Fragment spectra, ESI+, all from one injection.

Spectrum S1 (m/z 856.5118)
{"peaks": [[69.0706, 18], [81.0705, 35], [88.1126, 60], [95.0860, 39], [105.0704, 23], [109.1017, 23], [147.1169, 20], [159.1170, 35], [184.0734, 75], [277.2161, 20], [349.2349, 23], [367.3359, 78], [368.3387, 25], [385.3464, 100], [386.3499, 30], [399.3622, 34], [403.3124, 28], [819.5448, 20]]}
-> By mass alone: 159.1170 C12H15+, 147.1169 C11H15+, 109.1017 C8H13+, 105.0704 C8H9+, 95.0860 C7H11+, 88.1126 C5H14N+, 81.0705 C6H9+, 69.0706 C5H9+. tR 693 s.

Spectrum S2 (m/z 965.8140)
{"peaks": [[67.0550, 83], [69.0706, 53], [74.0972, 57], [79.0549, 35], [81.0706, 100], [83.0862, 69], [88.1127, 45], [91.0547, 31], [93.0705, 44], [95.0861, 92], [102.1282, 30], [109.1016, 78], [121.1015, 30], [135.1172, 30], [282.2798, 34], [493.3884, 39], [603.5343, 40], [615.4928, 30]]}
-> By mass alone: 135.1172 C10H15+, 121.1015 C9H13+, 109.1016 C8H13+, 102.1282 C6H16N+, 95.0861 C7H11+, 93.0705 C7H9+, 91.0547 C7H7+, 88.1127 C5H14N+, 83.0862 C6H11+, 81.0706 C6H9+, 79.0549 C6H7+, 74.0972 C4H12N+, 69.0706 C5H9+, 67.0550 C5H7+. Commonly read as 91.0547 (benzyl or tropylium), though other structures fit. tR 694 s.

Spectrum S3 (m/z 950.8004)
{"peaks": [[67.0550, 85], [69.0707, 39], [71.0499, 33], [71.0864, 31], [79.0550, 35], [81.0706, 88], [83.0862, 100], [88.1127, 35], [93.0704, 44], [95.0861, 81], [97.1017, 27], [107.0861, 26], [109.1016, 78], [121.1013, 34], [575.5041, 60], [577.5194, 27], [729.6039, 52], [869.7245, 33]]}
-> By mass alone: 121.1013 C9H13+, 109.1016 C8H13+, 107.0861 C8H11+, 97.1017 C7H13+, 95.0861 C7H11+, 93.0704 C7H9+, 88.1127 C5H14N+, 83.0862 C6H11+, 81.0706 C6H9+, 79.0550 C6H7+, 71.0864 C5H11+, 71.0499 C4H7O+, 69.0707 C5H9+, 67.0550 C5H7+. tR 696 s.

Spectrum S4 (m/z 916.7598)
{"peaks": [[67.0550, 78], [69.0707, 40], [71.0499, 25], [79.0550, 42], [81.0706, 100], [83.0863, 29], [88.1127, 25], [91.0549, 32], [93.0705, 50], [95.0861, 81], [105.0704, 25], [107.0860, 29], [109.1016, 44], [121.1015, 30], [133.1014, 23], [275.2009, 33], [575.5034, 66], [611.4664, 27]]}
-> Best ion formula, uncertain: C56H102NO8+. This scan alone may not settle the call. tR 697 s.
Assigned peaks: 67.0550: C5H7+; 69.0707: C5H9+; 71.0499: C4H7O+; 79.0550: C6H7+; 81.0706: C6H9+; 83.0863: C6H11+; 91.0549: C7H7+; 93.0705: C7H9+; 95.0861: C7H11+; 105.0704: C8H9+; 107.0860: C8H11+; 109.1016: C8H13+; 121.1015: C9H13+; 133.1014: C10H13+; 275.2009: C18H27O2+; 575.5034: C37H67O4+

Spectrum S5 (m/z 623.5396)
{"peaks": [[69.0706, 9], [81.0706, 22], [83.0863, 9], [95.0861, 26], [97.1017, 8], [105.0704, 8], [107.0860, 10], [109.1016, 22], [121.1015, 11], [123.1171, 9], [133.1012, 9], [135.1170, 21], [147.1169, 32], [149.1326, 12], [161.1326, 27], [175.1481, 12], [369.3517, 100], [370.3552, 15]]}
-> A weak lead: CE 15:2;O, C42H70O3, [M+H]+. tR 697 s.
Assigned peaks: 69.0706: C5H9+; 81.0706: C6H9+; 83.0863: C6H11+; 95.0861: C7H11+; 97.1017: C7H13+; 105.0704: C8H9+; 107.0860: C8H11+; 109.1016: C8H13+; 121.1015: C9H13+; 123.1171: C9H15+; 133.1012: C10H13+; 135.1170: C10H15+; 147.1169: C11H15+; 149.1326: C11H17+; 161.1326: C12H17+; 175.1481: C13H19+; 369.3517: C27H45+

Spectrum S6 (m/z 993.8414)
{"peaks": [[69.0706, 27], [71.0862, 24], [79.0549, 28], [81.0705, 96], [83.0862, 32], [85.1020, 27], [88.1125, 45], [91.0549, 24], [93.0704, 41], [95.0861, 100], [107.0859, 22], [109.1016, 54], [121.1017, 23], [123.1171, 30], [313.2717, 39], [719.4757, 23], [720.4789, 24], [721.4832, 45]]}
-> By mass alone: 123.1171 C9H15+, 121.1017 C9H13+, 109.1016 C8H13+, 107.0859 C8H11+, 95.0861 C7H11+, 93.0704 C7H9+, 91.0549 C7H7+, 88.1125 C5H14N+, 85.1020 C6H13+, 83.0862 C6H11+, 81.0705 C6H9+, 79.0549 C6H7+, 71.0862 C5H11+, 69.0706 C5H9+. Commonly read as 91.0549 (benzyl or tropylium), though other structures fit. tR 698 s.

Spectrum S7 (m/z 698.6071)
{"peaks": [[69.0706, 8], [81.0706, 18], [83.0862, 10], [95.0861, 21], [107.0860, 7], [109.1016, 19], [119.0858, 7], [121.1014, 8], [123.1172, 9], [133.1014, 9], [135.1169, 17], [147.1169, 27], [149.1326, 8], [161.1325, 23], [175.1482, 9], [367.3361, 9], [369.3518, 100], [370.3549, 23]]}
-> Likely formula C45H76O4 ([M+NH4]+, ion C45H80NO4+). tR 699 s.
Assigned peaks: 69.0706: C5H9+; 81.0706: C6H9+; 83.0862: C6H11+; 95.0861: C7H11+; 107.0860: C8H11+; 109.1016: C8H13+; 119.0858: C9H11+; 121.1014: C9H13+; 123.1172: C9H15+; 133.1014: C10H13+; 135.1169: C10H15+; 147.1169: C11H15+; 149.1326: C11H17+; 161.1325: C12H17+; 175.1482: C13H19+; 367.3361: C27H43+; 369.3518: C27H45+

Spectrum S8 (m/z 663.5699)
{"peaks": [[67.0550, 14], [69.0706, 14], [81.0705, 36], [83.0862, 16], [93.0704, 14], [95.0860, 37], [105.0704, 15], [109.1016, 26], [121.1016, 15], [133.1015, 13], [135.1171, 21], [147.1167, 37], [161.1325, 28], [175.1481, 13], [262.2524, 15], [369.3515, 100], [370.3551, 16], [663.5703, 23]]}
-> Likely formula C45H74O3 ([M+H]+, ion C45H75O3+). tR 700 s.
Assigned peaks: 67.0550: C5H7+; 69.0706: C5H9+; 81.0705: C6H9+; 83.0862: C6H11+; 93.0704: C7H9+; 95.0860: C7H11+; 105.0704: C8H9+; 109.1016: C8H13+; 121.1016: C9H13+; 133.1015: C10H13+; 135.1171: C10H15+; 147.1167: C11H15+; 161.1325: C12H17+; 175.1481: C13H19+; 369.3515: C27H45+; 663.5703: C45H75O3+ precursor

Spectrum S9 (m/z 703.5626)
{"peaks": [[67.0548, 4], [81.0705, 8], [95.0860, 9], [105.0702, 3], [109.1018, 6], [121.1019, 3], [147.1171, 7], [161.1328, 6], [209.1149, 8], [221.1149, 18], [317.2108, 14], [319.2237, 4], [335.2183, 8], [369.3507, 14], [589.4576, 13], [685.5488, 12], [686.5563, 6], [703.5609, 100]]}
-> Likely the lipid CE 18:2;O2 (C45H76O4, [M+Na]+). This scan alone may not settle the call. tR 700 s.
Assigned peaks: 67.0548: C5H7+; 81.0705: C6H9+; 95.0860: C7H11+; 105.0702: C8H9+; 109.1018: C8H13+; 121.1019: C9H13+; 147.1171: C11H15+; 161.1328: C12H17+; 209.1149: C10H18NaO3+; 221.1149: C11H18NaO3+; 319.2237: C18H32NaO3+; 589.4576: C38H62NaO3+; 703.5609: C45H76NaO4+ precursor

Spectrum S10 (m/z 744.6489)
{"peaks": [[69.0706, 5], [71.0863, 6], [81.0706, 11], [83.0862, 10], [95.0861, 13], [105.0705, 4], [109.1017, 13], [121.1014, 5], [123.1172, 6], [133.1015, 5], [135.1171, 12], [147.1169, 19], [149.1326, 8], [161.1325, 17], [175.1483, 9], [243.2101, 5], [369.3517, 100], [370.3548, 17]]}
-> Likely formula C47H82O5 ([M+NH4]+, ion C47H86NO5+). tR 700 s.
Assigned peaks: 69.0706: C5H9+; 71.0863: C5H11+; 81.0706: C6H9+; 83.0862: C6H11+; 95.0861: C7H11+; 105.0705: C8H9+; 109.1017: C8H13+; 121.1014: C9H13+; 123.1172: C9H15+; 133.1015: C10H13+; 135.1171: C10H15+; 147.1169: C11H15+; 149.1326: C11H17+; 161.1325: C12H17+; 175.1483: C13H19+; 243.2101: C18H27+; 369.3517: C27H45+

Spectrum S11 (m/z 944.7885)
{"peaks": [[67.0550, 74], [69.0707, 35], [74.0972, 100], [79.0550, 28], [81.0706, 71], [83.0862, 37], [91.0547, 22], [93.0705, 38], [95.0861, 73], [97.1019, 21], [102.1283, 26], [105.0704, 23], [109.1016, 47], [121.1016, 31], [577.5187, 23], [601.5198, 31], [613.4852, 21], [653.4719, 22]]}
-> Best ion formula, uncertain: C58H106NO8+. This scan alone may not settle the call. tR 701 s.
Assigned peaks: 67.0550: C5H7+; 69.0707: C5H9+; 79.0550: C6H7+; 81.0706: C6H9+; 83.0862: C6H11+; 91.0547: C7H7+; 93.0705: C7H9+; 95.0861: C7H11+; 97.1019: C7H13+; 105.0704: C8H9+; 109.1016: C8H13+; 121.1016: C9H13+; 577.5187: C37H69O4+; 601.5198: C39H69O4+; 613.4852: C39H65O5+

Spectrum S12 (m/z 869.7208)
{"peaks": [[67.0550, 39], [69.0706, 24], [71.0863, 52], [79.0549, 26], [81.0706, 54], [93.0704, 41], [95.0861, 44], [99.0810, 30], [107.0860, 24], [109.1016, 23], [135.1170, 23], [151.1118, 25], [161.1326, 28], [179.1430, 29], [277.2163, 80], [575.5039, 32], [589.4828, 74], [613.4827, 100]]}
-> Best ion formula, uncertain: C55H97O7+. tR 702 s.
Assigned peaks: 67.0550: C5H7+; 69.0706: C5H9+; 71.0863: C5H11+; 79.0549: C6H7+; 81.0706: C6H9+; 93.0704: C7H9+; 95.0861: C7H11+; 99.0810: C6H11O+; 107.0860: C8H11+; 109.1016: C8H13+; 135.1170: C10H15+; 151.1118: C10H15O+; 161.1326: C12H17+; 179.1430: C12H19O+; 277.2163: C18H29O2+; 575.5039: C37H67O4+; 589.4828: C37H65O5+; 613.4827: C39H65O5+

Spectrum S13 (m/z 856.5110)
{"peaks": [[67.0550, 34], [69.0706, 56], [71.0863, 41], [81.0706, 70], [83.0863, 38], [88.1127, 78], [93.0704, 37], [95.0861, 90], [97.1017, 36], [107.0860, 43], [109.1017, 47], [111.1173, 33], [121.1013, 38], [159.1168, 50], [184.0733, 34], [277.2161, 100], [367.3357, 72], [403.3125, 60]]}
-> By mass alone: 159.1168 C12H15+, 121.1013 C9H13+, 111.1173 C8H15+, 109.1017 C8H13+, 107.0860 C8H11+, 97.1017 C7H13+, 95.0861 C7H11+, 93.0704 C7H9+, 88.1127 C5H14N+, 83.0863 C6H11+, 81.0706 C6H9+, 71.0863 C5H11+, 69.0706 C5H9+, 67.0550 C5H7+. tR 702 s.

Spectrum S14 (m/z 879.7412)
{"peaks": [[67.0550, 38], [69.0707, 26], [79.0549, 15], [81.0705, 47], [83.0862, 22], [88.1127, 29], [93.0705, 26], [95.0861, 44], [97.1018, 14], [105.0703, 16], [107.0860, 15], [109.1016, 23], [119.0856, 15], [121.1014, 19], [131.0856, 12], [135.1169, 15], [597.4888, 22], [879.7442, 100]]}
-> Best ion formula, uncertain: C57H99O6+. tR 703 s.
Assigned peaks: 67.0550: C5H7+; 69.0707: C5H9+; 79.0549: C6H7+; 81.0705: C6H9+; 83.0862: C6H11+; 93.0705: C7H9+; 95.0861: C7H11+; 97.1018: C7H13+; 105.0703: C8H9+; 107.0860: C8H11+; 109.1016: C8H13+; 119.0856: C9H11+; 121.1014: C9H13+; 131.0856: C10H11+; 135.1169: C10H15+; 597.4888: C39H65O4+; 879.7442: C57H99O6+ precursor

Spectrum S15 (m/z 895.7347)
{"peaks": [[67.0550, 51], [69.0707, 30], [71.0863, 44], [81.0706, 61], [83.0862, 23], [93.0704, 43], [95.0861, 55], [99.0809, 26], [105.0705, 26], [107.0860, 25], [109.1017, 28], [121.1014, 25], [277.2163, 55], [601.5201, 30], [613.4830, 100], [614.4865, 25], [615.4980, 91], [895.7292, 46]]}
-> Best ion formula, uncertain: C55H100NaO7+. tR 704 s.
Assigned peaks: 67.0550: C5H7+; 69.0707: C5H9+; 71.0863: C5H11+; 81.0706: C6H9+; 83.0862: C6H11+; 93.0704: C7H9+; 95.0861: C7H11+; 99.0809: C6H11O+; 105.0705: C8H9+; 107.0860: C8H11+; 109.1017: C8H13+; 121.1014: C9H13+; 895.7292: C55H100NaO7+ precursor

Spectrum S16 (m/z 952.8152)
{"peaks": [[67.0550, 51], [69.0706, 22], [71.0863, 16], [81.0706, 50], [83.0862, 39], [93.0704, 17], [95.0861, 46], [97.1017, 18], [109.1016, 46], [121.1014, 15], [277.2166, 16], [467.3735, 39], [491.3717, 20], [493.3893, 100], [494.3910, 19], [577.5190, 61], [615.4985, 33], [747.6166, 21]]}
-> By mass alone: 121.1014 C9H13+, 109.1016 C8H13+, 97.1017 C7H13+, 95.0861 C7H11+, 93.0704 C7H9+, 83.0862 C6H11+, 81.0706 C6H9+, 71.0863 C5H11+, 69.0706 C5H9+, 67.0550 C5H7+. tR 704 s.

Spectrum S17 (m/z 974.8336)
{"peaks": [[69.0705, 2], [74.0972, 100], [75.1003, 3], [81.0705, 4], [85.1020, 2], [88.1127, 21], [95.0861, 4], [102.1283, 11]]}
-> By mass alone: 102.1283 C6H16N+, 88.1127 C5H14N+, 74.0972 C4H12N+. tR 705 s.

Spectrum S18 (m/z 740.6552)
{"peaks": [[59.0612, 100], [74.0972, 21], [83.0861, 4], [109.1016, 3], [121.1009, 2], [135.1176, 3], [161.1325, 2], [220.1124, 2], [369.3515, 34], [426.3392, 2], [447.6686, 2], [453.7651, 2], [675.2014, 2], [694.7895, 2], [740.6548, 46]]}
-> Best ion formula, uncertain: C48H86NO4+. This scan alone may not settle the call. tR 706 s.

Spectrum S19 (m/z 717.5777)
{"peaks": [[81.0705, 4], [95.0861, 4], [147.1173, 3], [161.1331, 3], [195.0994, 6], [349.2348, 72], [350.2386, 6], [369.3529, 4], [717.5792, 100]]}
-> Tentatively CCCCCCCCC=CCCCCCCCC(=O)OC(=O)OC1CCC2(C)C(=CCC3C2CCC2(C)C(C(C)CCCC(C)C)CCC32)C1 or a related isomer (C46H78O4, [M+Na]+). Another ion of the same compound would help confirm this. tR 706 s.
Assigned peaks: 81.0705: C6H9+; 95.0861: C7H11+; 147.1173: C11H15+; 195.0994: C9H16NaO3+; 349.2348: C19H34NaO4+; 717.5792: C46H78NaO4+ precursor

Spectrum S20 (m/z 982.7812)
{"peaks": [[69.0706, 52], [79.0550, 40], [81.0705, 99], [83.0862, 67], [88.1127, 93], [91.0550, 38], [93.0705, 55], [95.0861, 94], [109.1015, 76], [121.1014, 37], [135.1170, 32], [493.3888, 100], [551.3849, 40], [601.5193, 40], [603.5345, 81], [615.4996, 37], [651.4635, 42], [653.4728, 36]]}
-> By mass alone: 135.1170 C10H15+, 121.1014 C9H13+, 109.1015 C8H13+, 95.0861 C7H11+, 93.0705 C7H9+, 91.0550 C7H7+, 88.1127 C5H14N+, 83.0862 C6H11+, 81.0705 C6H9+, 79.0550 C6H7+, 69.0706 C5H9+. Commonly read as 91.0550 (benzyl or tropylium), though other structures fit. tR 707 s.

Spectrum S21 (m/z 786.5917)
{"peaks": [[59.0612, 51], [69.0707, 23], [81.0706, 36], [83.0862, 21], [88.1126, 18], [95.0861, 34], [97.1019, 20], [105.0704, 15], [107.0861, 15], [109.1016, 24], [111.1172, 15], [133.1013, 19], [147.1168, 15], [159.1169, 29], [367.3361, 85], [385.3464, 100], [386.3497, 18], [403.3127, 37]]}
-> By mass alone: 159.1169 C12H15+, 147.1168 C11H15+, 133.1013 C10H13+, 111.1172 C8H15+, 109.1016 C8H13+, 107.0861 C8H11+, 105.0704 C8H9+, 97.1019 C7H13+, 95.0861 C7H11+, 88.1126 C5H14N+, 83.0862 C6H11+, 81.0706 C6H9+, 69.0707 C5H9+, 59.0612 C2H7N2+. tR 707 s.

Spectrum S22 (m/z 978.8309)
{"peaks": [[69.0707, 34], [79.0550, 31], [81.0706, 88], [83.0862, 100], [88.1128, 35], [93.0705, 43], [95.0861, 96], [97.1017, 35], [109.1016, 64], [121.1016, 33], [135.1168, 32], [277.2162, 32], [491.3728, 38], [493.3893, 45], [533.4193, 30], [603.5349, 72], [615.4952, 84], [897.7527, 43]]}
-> By mass alone: 135.1168 C10H15+, 121.1016 C9H13+, 109.1016 C8H13+, 97.1017 C7H13+, 95.0861 C7H11+, 93.0705 C7H9+, 88.1128 C5H14N+, 83.0862 C6H11+, 81.0706 C6H9+, 79.0550 C6H7+, 69.0707 C5H9+. tR 708 s.

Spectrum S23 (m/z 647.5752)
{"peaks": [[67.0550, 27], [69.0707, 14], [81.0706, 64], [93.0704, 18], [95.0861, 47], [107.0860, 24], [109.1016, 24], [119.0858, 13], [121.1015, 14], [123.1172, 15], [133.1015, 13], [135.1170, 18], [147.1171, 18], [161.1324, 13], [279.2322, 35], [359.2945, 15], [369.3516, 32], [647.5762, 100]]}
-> A weak lead: CE 18:3, C45H74O2, [M+H]+. tR 708 s.
Assigned peaks: 67.0550: C5H7+; 69.0707: C5H9+; 81.0706: C6H9+; 93.0704: C7H9+; 95.0861: C7H11+; 107.0860: C8H11+; 109.1016: C8H13+; 119.0858: C9H11+; 121.1015: C9H13+; 123.1172: C9H15+; 133.1015: C10H13+; 135.1170: C10H15+; 147.1171: C11H15+; 161.1324: C12H17+; 279.2322: C18H31O2+; 359.2945: C24H39O2+; 369.3516: C27H45+; 647.5762: C45H75O2+ precursor

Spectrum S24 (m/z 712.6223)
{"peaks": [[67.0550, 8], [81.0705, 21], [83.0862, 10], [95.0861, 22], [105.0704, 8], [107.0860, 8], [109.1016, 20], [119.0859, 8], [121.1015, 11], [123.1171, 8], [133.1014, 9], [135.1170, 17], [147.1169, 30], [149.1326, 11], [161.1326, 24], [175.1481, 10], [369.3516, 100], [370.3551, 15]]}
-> Tentatively CCCCCCCCC=CCCCCCCCC(=O)OC(=O)OC1CCC2(C)C(=CCC3C2CCC2(C)C(C(C)CCCC(C)C)CCC32)C1 or a related isomer (C46H78O4, [M+NH4]+). tR 709 s.
Assigned peaks: 67.0550: C5H7+; 81.0705: C6H9+; 83.0862: C6H11+; 95.0861: C7H11+; 105.0704: C8H9+; 107.0860: C8H11+; 109.1016: C8H13+; 119.0859: C9H11+; 121.1015: C9H13+; 123.1171: C9H15+; 133.1014: C10H13+; 135.1170: C10H15+; 147.1169: C11H15+; 149.1326: C11H17+; 161.1326: C12H17+; 175.1481: C13H19+; 369.3516: C27H45+

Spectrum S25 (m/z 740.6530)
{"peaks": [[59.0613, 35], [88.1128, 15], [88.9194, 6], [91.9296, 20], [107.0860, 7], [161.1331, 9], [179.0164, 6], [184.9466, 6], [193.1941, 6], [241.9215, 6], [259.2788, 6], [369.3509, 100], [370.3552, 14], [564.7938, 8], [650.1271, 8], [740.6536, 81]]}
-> Best ion formula, uncertain: C48H86NO4+. This scan alone may not settle the call. tR 716 s.
Assigned peaks: 107.0860: C8H11+; 161.1331: C12H17+; 369.3509: C27H45+; 740.6536: C48H86NO4+ precursor

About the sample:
Source: Homo sapiens
Preparation in this study: Plasma lipids extracted with chloroform/methanol (2:1); Ultimate 3000 LC with X-select CSH C18 column, Q-Exactive in data-dependent mode, ESI+ and ESI-; pooled plasma QC.
Sample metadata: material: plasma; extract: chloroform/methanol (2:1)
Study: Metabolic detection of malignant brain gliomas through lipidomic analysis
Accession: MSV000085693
